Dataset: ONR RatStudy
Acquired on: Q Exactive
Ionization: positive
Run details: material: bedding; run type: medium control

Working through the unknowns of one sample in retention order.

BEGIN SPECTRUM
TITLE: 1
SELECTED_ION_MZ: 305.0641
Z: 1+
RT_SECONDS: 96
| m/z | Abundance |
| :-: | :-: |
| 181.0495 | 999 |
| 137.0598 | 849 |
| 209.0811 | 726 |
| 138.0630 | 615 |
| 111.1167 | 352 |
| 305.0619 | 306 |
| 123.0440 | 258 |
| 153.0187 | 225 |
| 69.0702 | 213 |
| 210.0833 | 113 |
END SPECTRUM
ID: Low-mass fragments fit 69.0702 C5H9+. Ranked ion formulas (unconfirmed): C9H14N4O6P+, score 0.20. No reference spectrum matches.

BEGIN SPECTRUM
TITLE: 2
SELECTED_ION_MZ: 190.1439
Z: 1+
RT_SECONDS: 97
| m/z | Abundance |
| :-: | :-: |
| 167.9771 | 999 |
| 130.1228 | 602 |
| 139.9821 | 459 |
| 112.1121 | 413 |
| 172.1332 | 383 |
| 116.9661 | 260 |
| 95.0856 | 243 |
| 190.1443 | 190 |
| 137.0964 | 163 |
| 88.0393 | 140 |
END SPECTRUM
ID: C9H20NO3+; most likely C9H19NO3 as [M+H]+. No structure assigned. Class: Carboxylic acids and derivatives. Confidence 0.95.
Peak formulas, by exact mass: 88.0393 = C3H6NO2+ | 95.0856 = C7H11+ (C2H9NO3 lost) | 112.1121 = C7H14N+ (C2H6O3 lost) | 130.1228 = C7H16NO+ (C2H4O2 lost) | 137.0964 = C9H13O+ (2 H2O + NH3 lost) | 172.1332 = C9H18NO2+ (H2O lost) | 190.1443 = C9H20NO3+ precursor
Ranked candidates for C9H19NO3 [M+H]+: CCCCCC(O)C(N)CC(=O)O (in silico) (0.08) | CCCCC(O)CC(N)CC(=O)O (in silico) (0.03) | none of these (0.89)

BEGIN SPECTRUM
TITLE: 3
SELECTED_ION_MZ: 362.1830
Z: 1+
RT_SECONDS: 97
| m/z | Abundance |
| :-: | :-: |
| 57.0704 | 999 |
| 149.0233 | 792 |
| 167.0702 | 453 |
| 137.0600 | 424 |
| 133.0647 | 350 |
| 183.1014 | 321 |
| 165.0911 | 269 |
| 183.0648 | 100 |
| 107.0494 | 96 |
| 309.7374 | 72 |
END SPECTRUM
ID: Low-mass fragments fit 107.0494 C7H7O+, 57.0704 C4H9+. No confident formula. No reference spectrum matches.

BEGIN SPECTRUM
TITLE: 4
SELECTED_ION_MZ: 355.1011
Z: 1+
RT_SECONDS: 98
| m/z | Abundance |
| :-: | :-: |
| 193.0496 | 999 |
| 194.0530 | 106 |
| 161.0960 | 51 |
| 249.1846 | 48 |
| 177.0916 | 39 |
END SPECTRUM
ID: Tentatively Scopolin, COc1cc2ccc(=O)oc2cc1OC1OC(CO)C(O)C(O)C1O or a related isomer (C16H18O9, [M+H]+). Class: Coumarins and derivatives. Confidence 0.62.
Peak formulas, by exact mass: 161.0960 = C11H13O+ | 193.0496 = C10H9O4+
Ranked candidates for C16H18O9 [M+H]+: Scopolin, COc1cc2ccc(=O)oc2cc1OC1OC(CO)C(O)C(O)C1O (0.62) | Magnolioside, COc1cc2oc(=O)ccc2cc1OC1OC(CO)C(O)C(O)C1O (0.05) | none of these (0.33)

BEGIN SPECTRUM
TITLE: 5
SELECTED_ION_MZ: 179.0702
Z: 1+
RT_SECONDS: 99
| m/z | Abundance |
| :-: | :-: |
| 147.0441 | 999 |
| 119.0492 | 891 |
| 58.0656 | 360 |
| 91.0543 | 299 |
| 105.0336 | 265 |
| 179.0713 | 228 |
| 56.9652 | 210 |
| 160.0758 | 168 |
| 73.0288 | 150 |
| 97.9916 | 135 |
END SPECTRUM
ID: [M+H]+ of C10H10O3; probably Coniferyl aldehyde, COc1cc(C=CC=O)ccc1O or a near isomer. Class: Phenols. This scan alone may not settle the call. Confidence 0.73.
Peak formulas, by exact mass: 73.0288 = C3H5O2+ | 91.0543 = C7H7+ (C3H4O3 lost) | 105.0336 = C7H5O+ (C3H6O2 lost) | 119.0492 = C8H7O+ (C2H4O2 lost) | 147.0441 = C9H7O2+ (CH4O lost) | 179.0713 = C10H11O3+ precursor
Ranked candidates for C10H10O3 [M+H]+: Coniferyl aldehyde, COc1cc(C=CC=O)ccc1O (0.45) | 3-(3-hydroxy-4-methoxyphenyl)prop-2-enal, COc1ccc(C=CC=O)cc1O (0.07) | 3-(2-hydroxy-3-methoxyphenyl)prop-2-enal, COc1cccc(C=CC=O)c1O (0.04) | none of these (0.44)

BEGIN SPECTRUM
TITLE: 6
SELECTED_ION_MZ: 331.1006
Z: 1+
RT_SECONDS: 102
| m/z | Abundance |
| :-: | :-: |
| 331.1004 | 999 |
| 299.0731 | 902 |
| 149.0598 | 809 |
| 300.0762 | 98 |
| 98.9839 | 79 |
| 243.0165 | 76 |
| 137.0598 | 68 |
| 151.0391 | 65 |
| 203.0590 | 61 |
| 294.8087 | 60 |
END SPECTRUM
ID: Ranked ion formulas (unconfirmed): C12H20NaO9+, score 0.29; C18H19O4S+, score 0.10. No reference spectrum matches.

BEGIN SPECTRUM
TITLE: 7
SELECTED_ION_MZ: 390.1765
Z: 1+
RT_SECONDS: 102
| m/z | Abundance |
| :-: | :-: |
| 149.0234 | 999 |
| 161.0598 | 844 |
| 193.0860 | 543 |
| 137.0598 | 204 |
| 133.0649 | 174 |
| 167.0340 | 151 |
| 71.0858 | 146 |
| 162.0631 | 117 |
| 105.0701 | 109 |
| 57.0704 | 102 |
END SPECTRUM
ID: Tentatively Syringin, COc1cc(C=CCO)cc(OC)c1OC1OC(CO)C(O)C(O)C1O or a related isomer (C17H24O9, [M+NH4]+). Confidence 0.54.
Peak formulas, by exact mass: 57.0704 = C4H9+ | 71.0858 = C5H11+ | 105.0701 = C8H9+ | 133.0649 = C9H9O+ | 137.0598 = C8H9O2+ | 149.0234 = C8H5O3+ | 161.0598 = C10H9O2+ | 167.0340 = C8H7O4+ | 193.0860 = C11H13O3+
Ranked candidates for C17H24O9 [M+NH4]+: Syringin, COc1cc(C=CCO)cc(OC)c1OC1OC(CO)C(O)C(O)C1O (0.54) | COc1ccc(C=CCO)c(OC)c1OC1OC(CO)C(O)C(O)C1O (0.04) | C=CC(O)c1cc(OC)c(OC2OC(CO)C(O)C(O)C2O)c(OC)c1 (0.03) | none of these (0.39)

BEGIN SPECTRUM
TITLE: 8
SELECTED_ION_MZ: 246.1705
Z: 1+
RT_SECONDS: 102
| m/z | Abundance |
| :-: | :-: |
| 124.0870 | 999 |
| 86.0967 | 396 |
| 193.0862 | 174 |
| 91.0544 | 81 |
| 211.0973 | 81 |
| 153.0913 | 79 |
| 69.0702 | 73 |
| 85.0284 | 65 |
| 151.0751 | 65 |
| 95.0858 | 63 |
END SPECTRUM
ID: Low-mass fragments fit 95.0858 C7H11+, 86.0967 C5H12N+, 85.0284 C4H5O2+, 69.0702 C5H9+. No confident formula. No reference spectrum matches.

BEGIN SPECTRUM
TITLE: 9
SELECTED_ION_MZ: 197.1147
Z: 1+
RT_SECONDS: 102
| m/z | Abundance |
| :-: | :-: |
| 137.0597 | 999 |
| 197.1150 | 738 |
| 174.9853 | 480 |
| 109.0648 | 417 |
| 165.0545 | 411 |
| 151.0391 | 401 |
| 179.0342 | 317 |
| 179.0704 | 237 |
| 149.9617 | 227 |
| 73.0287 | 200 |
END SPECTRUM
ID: Low-mass fragments fit 73.0287 C3H5O2+. No confident formula. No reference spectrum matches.

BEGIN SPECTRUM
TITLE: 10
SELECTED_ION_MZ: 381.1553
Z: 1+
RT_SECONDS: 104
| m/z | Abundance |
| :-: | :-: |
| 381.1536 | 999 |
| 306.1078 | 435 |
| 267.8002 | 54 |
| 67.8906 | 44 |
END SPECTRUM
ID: Tentative composition C19H25O8+. This ion alone may not settle the call.

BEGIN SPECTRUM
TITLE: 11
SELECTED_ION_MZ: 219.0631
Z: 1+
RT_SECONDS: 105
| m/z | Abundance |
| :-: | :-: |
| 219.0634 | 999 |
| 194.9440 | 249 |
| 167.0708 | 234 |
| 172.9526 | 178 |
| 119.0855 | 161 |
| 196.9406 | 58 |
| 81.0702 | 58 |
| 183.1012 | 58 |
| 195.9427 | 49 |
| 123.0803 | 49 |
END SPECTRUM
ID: The ion is C10H12NaO4+. This ion alone may not settle the call.

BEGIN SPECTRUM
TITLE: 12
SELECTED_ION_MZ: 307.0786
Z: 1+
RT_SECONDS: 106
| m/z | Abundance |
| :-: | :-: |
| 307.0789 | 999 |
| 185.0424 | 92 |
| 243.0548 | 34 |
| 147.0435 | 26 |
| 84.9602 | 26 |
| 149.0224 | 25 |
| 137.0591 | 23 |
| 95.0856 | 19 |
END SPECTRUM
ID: C13H16NaO7+; most likely C13H16O7 as [M+Na]+. No structure assigned. Confidence 0.85.
Peak formulas, by exact mass: 95.0856 = C7H11+ | 137.0591 = C8H9O2+ | 147.0435 = C9H7O2+ | 149.0224 = C8H5O3+ | 185.0424 = C6H10NaO5+ | 307.0789 = C13H16NaO7+ precursor
Ranked candidates for C13H16O7 [M+Na]+: [(2S,3R,5S,6R)-2,3,4,5,6-pentahydroxycyclohexyl] benzoate, O=C(OC1C(O)C(O)C(O)C(O)C1O)c1ccccc1 (0.18) | Helicid, O=Cc1ccc(OC2OC(CO)C(O)C(O)C2O)cc1 (0.16) | Benzoyl-beta-D-glucoside, O=C(OC1OC(CO)C(O)C(O)C1O)c1ccccc1 (0.08) | none of these (0.58)

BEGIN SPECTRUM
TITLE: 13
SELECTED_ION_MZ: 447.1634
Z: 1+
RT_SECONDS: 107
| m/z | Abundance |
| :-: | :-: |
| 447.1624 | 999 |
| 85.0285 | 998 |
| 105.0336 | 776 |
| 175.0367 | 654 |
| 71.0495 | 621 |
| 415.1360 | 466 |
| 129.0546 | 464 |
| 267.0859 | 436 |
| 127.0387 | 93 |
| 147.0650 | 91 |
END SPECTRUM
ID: Tentative composition C21H28NaO9+. Confidence 0.66.
Peak formulas, by exact mass: 71.0495 = C4H7O+ | 85.0285 = C4H5O2+ | 105.0336 = C7H5O+ | 127.0387 = C6H7O3+ | 129.0546 = C6H9O3+ | 147.0650 = C6H11O4+ | 175.0367 = C8H8NaO3+ | 267.0859 = C13H15O6+ | 415.1360 = C20H24NaO8+ (CH4O lost) | 447.1624 = C21H28NaO9+ precursor

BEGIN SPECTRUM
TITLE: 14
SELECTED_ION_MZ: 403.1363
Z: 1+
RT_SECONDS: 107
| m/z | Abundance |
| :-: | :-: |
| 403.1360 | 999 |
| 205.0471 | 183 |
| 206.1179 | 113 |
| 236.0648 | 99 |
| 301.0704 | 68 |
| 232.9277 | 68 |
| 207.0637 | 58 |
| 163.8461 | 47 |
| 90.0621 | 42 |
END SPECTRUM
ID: C19H24NaO8+; most likely C19H24O8 as [M+Na]+. No structure assigned. Confidence 0.73.
Peak formulas, by exact mass: 205.0471 = C9H10NaO4+ | 207.0637 = C9H12NaO4+ | 236.0648 = C10H13NaO5+• | 301.0704 = C16H13O6+ | 403.1360 = C19H24NaO8+ precursor

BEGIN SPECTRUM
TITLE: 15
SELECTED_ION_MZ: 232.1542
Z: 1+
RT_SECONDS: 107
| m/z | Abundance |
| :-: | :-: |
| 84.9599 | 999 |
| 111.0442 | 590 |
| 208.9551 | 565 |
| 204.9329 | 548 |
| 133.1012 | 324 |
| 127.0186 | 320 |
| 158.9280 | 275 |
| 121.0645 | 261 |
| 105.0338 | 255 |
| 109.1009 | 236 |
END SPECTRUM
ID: Tentative composition C11H22NO4+.

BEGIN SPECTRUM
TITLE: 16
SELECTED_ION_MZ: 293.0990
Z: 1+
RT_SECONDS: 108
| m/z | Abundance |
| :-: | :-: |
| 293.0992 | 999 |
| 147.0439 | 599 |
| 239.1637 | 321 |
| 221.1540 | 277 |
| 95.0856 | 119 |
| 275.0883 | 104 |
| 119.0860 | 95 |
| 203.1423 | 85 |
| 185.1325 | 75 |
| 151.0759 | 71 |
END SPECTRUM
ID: Tentative composition C13H18NaO6+. Confidence 0.69.
Peak formulas, by exact mass: 95.0856 = C7H11+ | 119.0860 = C9H11+ | 147.0439 = C9H7O2+ | 151.0759 = C9H11O2+ | 275.0883 = C13H16NaO5+ (H2O lost) | 293.0992 = C13H18NaO6+ precursor

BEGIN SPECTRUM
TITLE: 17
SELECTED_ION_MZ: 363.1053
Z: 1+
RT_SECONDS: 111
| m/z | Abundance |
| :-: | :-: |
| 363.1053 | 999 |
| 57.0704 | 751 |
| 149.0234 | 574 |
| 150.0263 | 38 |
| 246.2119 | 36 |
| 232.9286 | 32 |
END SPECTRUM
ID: Low-mass fragments fit 57.0704 C4H9+. No confident formula. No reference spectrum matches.

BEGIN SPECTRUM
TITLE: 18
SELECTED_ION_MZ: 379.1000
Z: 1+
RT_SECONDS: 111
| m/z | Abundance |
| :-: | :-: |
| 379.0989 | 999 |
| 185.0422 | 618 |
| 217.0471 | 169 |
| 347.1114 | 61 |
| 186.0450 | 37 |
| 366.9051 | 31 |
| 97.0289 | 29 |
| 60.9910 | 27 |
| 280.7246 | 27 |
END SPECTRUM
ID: C16H20NaO9+; most likely C16H20O9 as [M+Na]+. No structure assigned. Confidence 0.84.
Peak formulas, by exact mass: 97.0289 = C5H5O2+ | 185.0422 = C6H10NaO5+ | 217.0471 = C10H10NaO4+ | 379.0989 = C16H20NaO9+ precursor
Ranked candidates for C16H20O9 [M+Na]+: Feruloyl Hexoside, COc1cc(C=CC(=O)OC2OC(CO)C(O)C(O)C2O)ccc1O (0.07) | COc1cc(C=CC(=O)O)ccc1OC1OC(CO)C(O)C(O)C1O (0.07) | C=CC1C=C2CC(OC3OC(CO)C(O)C(O)C3O)OC=C2C(=O)O1 (0.03) | none of these (0.83)

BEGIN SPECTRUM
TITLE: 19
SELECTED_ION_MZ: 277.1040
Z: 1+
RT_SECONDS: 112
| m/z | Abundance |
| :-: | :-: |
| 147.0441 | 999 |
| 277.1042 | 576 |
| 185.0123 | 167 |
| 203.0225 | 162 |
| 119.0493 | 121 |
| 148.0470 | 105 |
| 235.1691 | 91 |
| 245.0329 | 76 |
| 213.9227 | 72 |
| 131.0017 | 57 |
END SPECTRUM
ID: Tentative composition C13H18NaO5+. Confidence 0.53.
Peak formulas, by exact mass: 119.0493 = C8H7O+ | 147.0441 = C9H7O2+ | 277.1042 = C13H18NaO5+ precursor

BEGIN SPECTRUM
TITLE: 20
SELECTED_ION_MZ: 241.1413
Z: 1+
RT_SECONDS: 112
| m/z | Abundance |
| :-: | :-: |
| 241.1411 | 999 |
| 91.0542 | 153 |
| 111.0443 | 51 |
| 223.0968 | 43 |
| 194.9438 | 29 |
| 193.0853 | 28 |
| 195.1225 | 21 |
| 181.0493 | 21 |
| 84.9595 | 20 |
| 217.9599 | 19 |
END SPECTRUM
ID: No confident formula. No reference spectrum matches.

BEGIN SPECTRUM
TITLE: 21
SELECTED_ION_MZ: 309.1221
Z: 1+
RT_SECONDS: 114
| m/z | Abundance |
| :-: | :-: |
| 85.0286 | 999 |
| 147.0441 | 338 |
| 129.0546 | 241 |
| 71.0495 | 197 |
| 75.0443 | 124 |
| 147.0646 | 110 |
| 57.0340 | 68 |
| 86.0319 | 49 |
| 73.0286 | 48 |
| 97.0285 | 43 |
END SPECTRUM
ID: Low-mass fragments fit 85.0286 C4H5O2+, 75.0443 C3H7O2+, 71.0495 C4H7O+, 57.0340 C3H5O+. No confident formula. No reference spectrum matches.

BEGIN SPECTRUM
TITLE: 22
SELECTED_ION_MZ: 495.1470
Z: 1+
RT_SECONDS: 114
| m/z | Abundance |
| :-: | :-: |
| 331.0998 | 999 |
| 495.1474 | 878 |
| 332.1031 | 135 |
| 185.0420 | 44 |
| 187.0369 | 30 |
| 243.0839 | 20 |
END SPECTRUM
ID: Tentatively CC1OC(OCC2OC(OC(=O)C=Cc3ccc(O)cc3)C(O)C(O)C2O)C(O)C(O)C1O or a related isomer (C21H28O12, [M+Na]+). Confidence 0.51.
Peak formulas, by exact mass: 185.0420 = C6H10NaO5+ | 331.0998 = C12H20NaO9+ | 495.1474 = C21H28NaO12+ precursor
Ranked candidates for C21H28O12 [M+Na]+: CC1OC(OCC2OC(OC(=O)C=Cc3ccc(O)cc3)C(O)C(O)C2O)C(O)C(O)C1O (0.31) | none of these (0.69)

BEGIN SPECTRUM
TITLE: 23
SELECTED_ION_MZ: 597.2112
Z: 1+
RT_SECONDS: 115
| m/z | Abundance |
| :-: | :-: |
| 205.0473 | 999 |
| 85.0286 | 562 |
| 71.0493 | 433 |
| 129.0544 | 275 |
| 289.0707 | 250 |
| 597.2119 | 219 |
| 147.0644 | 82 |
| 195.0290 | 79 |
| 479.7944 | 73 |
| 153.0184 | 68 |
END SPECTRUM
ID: Low-mass fragments fit 85.0286 C4H5O2+, 71.0493 C4H7O+. No confident formula. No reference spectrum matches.

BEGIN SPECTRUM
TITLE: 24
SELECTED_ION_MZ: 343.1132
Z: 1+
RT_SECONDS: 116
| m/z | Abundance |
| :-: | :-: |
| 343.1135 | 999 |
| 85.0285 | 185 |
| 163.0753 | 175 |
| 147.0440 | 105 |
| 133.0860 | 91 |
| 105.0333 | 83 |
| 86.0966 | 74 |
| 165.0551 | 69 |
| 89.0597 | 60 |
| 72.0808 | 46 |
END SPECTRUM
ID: Ranked ion formulas (unconfirmed): C14H19N2O8+, score 0.81. The first would be C14H18N2O8 as [M+H]+. If C14H19N2O8+: fragments: 165.0551 C9H9O3+, 163.0753 C10H11O2+, 147.0440 C9H7O2+, 133.0860 C6H13O3+, 105.0333 C7H5O+, 89.0597 C4H9O2+, 86.0966 C5H12N+, 85.0285 C4H5O2+, 72.0808 C4H10N+. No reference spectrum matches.

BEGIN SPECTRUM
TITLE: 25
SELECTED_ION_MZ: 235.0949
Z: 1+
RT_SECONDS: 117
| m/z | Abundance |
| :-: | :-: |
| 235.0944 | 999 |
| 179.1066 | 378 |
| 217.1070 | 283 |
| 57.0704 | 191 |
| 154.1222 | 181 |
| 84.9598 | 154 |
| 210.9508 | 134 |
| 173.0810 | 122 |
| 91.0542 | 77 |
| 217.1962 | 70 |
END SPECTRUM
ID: Tentative composition C11H16NaO4+. This spectrum alone may not be enough to confirm it. Confidence 0.69.
Peak formulas, by exact mass: 57.0704 = C4H9+ | 91.0542 = C7H7+ | 173.0810 = C8H13O4+ (C3H3Na lost) | 235.0944 = C11H16NaO4+ precursor

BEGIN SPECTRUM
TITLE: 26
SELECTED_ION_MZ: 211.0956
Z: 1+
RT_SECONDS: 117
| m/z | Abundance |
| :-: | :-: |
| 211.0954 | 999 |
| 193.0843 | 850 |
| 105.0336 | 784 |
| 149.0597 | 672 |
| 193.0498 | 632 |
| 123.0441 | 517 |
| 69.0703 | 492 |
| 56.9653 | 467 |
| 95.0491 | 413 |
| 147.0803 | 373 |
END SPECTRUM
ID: The ion is C11H15O4+. Confidence 0.95.
Peak formulas, by exact mass: 69.0703 = C5H9+ | 95.0491 = C6H7O+ | 105.0336 = C7H5O+ | 123.0441 = C7H7O2+ (C4H8O2 lost) | 147.0803 = C10H11O+ (CH2O2 + H2O lost) | 149.0597 = C9H9O2+ (C2H6O2 lost) | 211.0954 = C11H15O4+ precursor

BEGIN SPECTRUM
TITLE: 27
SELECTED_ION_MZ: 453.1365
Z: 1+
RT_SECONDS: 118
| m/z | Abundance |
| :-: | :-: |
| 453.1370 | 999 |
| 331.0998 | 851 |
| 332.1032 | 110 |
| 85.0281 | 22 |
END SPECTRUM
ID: Tentative composition C19H26NaO11+. Confidence 0.54.
Peak formulas, by exact mass: 331.0998 = C12H20NaO9+ | 453.1370 = C19H26NaO11+ precursor

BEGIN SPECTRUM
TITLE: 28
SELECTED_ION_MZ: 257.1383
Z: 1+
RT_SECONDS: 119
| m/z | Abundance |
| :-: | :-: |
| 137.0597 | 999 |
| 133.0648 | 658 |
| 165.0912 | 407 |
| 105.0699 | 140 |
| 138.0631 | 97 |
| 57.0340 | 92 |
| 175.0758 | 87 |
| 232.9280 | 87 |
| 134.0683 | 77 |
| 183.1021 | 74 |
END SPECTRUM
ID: Tentatively 2-[4-(3-Hydroxypropyl)-2-methoxyphenoxy]-1,3-propanediol, COc1cc(CCCO)ccc1OC(CO)CO (C13H20O5, [M+H]+). Confidence 0.62.
Peak formulas, by exact mass: 57.0340 = C3H5O+ | 105.0699 = C8H9+ | 133.0648 = C9H9O+ | 137.0597 = C8H9O2+ | 165.0912 = C10H13O2+ (C3H8O3 lost) | 175.0758 = C11H11O2+ (C2H10O3 lost) | 183.1021 = C10H15O3+ (C3H6O2 lost)
Ranked candidates for C13H20O5 [M+H]+: 2-[4-(3-Hydroxypropyl)-2-methoxyphenoxy]-1,3-propanediol, COc1cc(CCCO)ccc1OC(CO)CO (0.62) | none of these (0.38)

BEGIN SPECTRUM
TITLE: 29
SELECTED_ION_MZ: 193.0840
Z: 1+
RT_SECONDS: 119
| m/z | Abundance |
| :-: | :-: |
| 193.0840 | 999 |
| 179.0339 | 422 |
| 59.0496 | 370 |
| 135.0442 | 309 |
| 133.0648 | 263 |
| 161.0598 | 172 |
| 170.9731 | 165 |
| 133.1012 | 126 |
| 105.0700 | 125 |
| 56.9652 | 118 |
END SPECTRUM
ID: The ion is C9H14NaO3+. This ion alone may not settle the call.

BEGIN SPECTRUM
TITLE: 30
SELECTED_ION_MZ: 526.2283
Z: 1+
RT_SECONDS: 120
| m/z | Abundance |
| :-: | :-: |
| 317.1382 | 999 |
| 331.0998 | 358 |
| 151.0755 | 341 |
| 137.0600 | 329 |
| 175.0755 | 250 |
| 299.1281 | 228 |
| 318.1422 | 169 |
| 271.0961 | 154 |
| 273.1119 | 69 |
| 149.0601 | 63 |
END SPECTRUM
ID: Tentatively 4,7'-Epoxy-3'-methoxy-4',5,9,9'-lignanetetrol 9'-glucoside, COc1cc(C2Oc3c(O)cc(CCCO)cc3C2COC2OC(CO)C(O)C(O)C2O)ccc1O or a related isomer (C25H32O11, [M+NH4]+). Class: 2-arylbenzofuran flavonoids. Confidence 0.52.
Peak formulas, by exact mass: 137.0600 = C8H9O2+ | 149.0601 = C9H9O2+ | 151.0755 = C9H11O2+ | 175.0755 = C11H11O2+ | 271.0961 = C16H15O4+ | 273.1119 = C16H17O4+ | 299.1281 = C18H19O4+ | 317.1382 = C18H21O5+
Ranked candidates for C25H32O11 [M+NH4]+: 4,7'-Epoxy-3'-methoxy-4',5,9,9'-lignanetetrol 9'-glucoside, COc1cc(C2Oc3c(O)cc(CCCO)cc3C2COC2OC(CO)C(O)C(O)C2O)ccc1O (0.28) | Massonianoside D, COc1cc(C2Oc3c(O)cc(CCCO)cc3C2CO)ccc1OC1OC(CO)C(O)C(O)C1O (0.04) | none of these (0.68)

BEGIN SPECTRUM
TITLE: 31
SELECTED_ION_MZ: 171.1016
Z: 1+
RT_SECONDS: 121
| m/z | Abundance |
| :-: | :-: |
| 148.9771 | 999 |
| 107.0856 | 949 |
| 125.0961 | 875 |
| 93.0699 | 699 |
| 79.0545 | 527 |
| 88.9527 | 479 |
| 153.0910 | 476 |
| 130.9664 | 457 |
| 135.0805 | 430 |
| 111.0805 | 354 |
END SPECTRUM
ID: C9H15O3+; most likely C9H14O3 as [M+H]+. No structure assigned. Confidence 0.93.
Peak formulas, by exact mass: 79.0545 = C6H7+ (C3H8O3 lost) | 93.0699 = C7H9+ (C2H6O3 lost) | 107.0856 = C8H11+ (CH2O2 + H2O lost) | 111.0805 = C7H11O+ (C2H4O2 lost) | 125.0961 = C8H13O+ (CH2O2 lost) | 135.0805 = C9H11O+ (2 H2O lost) | 153.0910 = C9H13O2+ (H2O lost)

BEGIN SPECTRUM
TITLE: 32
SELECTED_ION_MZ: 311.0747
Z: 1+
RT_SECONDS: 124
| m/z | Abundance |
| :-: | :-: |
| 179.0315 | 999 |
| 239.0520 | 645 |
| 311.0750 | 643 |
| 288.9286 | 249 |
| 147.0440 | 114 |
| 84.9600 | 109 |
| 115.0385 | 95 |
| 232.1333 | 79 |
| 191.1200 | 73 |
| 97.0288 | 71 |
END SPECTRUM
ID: Losses from the precursor: C5H8O4 to 179.0315. Low-mass fragments fit 115.0385 C5H7O3+, 97.0288 C5H5O2+. No confident formula. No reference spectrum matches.

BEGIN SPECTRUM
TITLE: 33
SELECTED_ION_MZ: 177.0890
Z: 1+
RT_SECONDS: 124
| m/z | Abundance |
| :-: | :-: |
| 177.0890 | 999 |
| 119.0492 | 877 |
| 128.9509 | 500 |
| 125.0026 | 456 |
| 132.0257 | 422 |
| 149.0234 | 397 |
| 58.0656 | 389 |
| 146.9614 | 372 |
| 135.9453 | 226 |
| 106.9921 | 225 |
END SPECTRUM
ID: Low-mass fragments fit 58.0656 C3H8N+. No confident formula. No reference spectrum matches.

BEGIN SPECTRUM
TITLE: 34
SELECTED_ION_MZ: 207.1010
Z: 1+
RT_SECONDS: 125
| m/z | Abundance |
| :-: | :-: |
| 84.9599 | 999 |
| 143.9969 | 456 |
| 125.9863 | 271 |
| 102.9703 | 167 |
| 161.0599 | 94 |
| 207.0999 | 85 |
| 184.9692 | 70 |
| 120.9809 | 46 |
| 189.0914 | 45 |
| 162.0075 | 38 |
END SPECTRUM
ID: Probably not a sample metabolite as such: calcium adduct ion, CaC6H19N2O3+. Confidence 0.75.
